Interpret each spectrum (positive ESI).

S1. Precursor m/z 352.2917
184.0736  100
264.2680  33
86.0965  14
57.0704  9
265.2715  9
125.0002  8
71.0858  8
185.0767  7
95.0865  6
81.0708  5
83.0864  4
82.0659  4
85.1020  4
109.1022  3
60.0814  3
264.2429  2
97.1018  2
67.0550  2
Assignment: By mass alone: 95.0865 C7H11+, 86.0965 C5H12N+, 71.0858 C5H11+, 57.0704 C4H9+. No confident formula. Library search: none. Elutes at 6.0 min.

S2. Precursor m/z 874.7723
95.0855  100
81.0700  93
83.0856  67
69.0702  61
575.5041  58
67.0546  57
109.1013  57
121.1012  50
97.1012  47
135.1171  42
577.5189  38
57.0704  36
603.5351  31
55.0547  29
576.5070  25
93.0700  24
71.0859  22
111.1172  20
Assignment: By mass alone: 135.1171 C10H15+, 121.1012 C9H13+, 111.1172 C8H15+, 109.1013 C8H13+, 97.1012 C7H13+, 95.0855 C7H11+, 93.0700 C7H9+, 83.0856 C6H11+, 81.0700 C6H9+, 71.0859 C5H11+, 69.0702 C5H9+, 67.0546 C5H7+, 57.0704 C4H9+, 55.0547 C4H7+. No confident formula. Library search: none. Elutes at 7.7 min.

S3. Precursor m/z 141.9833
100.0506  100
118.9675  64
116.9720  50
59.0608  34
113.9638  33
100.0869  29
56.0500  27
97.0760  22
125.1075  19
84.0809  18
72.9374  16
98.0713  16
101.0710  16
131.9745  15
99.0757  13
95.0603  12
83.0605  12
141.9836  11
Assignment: Likely inorganic or metal-containing ion. This scan alone may not settle the call. Confidence 0.78. Elutes at 7.6 min.

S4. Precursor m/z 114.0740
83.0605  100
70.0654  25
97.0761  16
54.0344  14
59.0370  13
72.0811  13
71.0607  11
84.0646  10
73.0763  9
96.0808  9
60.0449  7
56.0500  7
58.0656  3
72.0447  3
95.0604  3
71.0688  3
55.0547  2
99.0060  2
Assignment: Ion formula C5H9N2O+; adduct and structure open. What was isolated is the M+1 isotope of that ion. Confidence 0.92. Elutes at 6.1 min.

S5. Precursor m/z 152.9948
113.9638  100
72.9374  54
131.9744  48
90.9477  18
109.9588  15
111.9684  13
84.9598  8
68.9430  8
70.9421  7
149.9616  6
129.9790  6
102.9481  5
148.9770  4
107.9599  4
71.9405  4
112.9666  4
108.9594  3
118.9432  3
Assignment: Likely inorganic or metal-containing ion. Confidence 0.80. Elutes at 7.9 min.

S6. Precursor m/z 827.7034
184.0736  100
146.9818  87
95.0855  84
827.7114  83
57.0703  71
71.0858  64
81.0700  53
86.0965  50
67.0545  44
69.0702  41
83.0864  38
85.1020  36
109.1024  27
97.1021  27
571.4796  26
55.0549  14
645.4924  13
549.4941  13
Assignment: By mass alone: 109.1024 C8H13+, 97.1021 C7H13+, 95.0855 C7H11+, 86.0965 C5H12N+, 85.1020 C6H13+, 83.0864 C6H11+, 81.0700 C6H9+, 71.0858 C5H11+, 69.0702 C5H9+, 67.0545 C5H7+, 57.0703 C4H9+, 55.0549 C4H7+. No confident formula. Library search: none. Elutes at 7.4 min.

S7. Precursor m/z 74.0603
74.0603  100 = C3H8NO+ (precursor)
56.0500  41 = C3H6N+ (H2O lost)
57.0340  2 = C3H5O+ (NH3 lost)
59.0371  2
57.0534  2
58.0292  2
57.0452  1
Assignment: Likely formula C3H7NO ([M+H]+, ion C3H8NO+). Confidence 0.96. Elutes at 6.0 min.
Possible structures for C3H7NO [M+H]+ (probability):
- Aminoacetone, CC(=O)CN (0.42)
- Acetone oxime, CC(C)=NO (0.06)
- N-Methylacetamide, CNC(C)=O (0.03)
- 3-Aminopropanal, NCCC=O (0.03)
- something else (0.46)

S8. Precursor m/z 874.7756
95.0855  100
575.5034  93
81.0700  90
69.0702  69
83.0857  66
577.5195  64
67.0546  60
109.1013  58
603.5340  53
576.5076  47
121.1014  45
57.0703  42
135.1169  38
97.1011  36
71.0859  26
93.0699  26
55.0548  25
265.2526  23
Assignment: By mass alone: 135.1169 C10H15+, 121.1014 C9H13+, 109.1013 C8H13+, 97.1011 C7H13+, 95.0855 C7H11+, 93.0699 C7H9+, 83.0857 C6H11+, 81.0700 C6H9+, 71.0859 C5H11+, 69.0702 C5H9+, 67.0546 C5H7+, 57.0703 C4H9+, 55.0548 C4H7+. No confident formula. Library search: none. Elutes at 7.3 min.

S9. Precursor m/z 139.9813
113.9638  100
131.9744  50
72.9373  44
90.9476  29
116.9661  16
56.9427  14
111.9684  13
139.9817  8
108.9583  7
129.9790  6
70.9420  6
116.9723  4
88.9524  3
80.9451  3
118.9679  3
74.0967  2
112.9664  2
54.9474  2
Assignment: Likely inorganic or metal-containing ion. Confidence 0.80. Elutes at 8.4 min.

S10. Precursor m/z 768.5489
184.0736  100 = C5H15NO4P+
341.3054  23 = C21H41O3+
627.5350  18 = C41H71O4+
95.0856  16 = C7H11+
86.0966  16 = C5H12N+
71.0859  12 = C5H11+
81.0700  12 = C6H9+
628.5377  11
185.0770  11
67.0546  11 = C5H7+
57.0704  11 = C4H9+
91.0543  10 = C7H7+
93.0699  9 = C7H9+
85.1014  7 = C6H13+
109.1014  7 = C8H13+
119.0858  7 = C9H11+
97.1012  6 = C7H13+
105.0700  6 = C8H9+
Assignment: Tentative composition C43H79NO8P+. Likely class: Glycerophospholipids. Confidence 0.59. Elutes at 5.9 min.

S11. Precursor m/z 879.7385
95.0855  100 = C7H11+
81.0700  91 = C6H9+
83.0856  72 = C6H11+
69.0702  71 = C5H9+
67.0546  62 = C5H7+
109.1012  49 = C8H13+
97.1012  45 = C7H13+
57.0703  43 = C4H9+
121.1013  40 = C9H13+
55.0547  34 = C4H7+
135.1172  33 = C10H15+
93.0699  32 = C7H9+
879.7412  32 = C55H100NaO6+ (precursor)
71.0858  31 = C5H11+
85.1020  22 = C6H13+
123.1171  21 = C9H15+
184.0735  21 = C9H12O4+•
597.4858  20
Assignment: Likely formula C55H100O6 ([M+Na]+, ion C55H100NaO6+). Likely class: Glycerolipids. Confidence 0.86. Elutes at 7.4 min.

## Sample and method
Species: Mus musculus
MS platform: Q-Exactive
Preparation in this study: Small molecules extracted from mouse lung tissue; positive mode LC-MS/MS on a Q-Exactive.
Method: positive mode LC-MS/MS, Q-Exactive
Medium: high-fat diet
Material: lung tissue
Genotype: LDLR knockout
Project: Mouse Lung Tissue Extract
Tags: Mouse, Lung
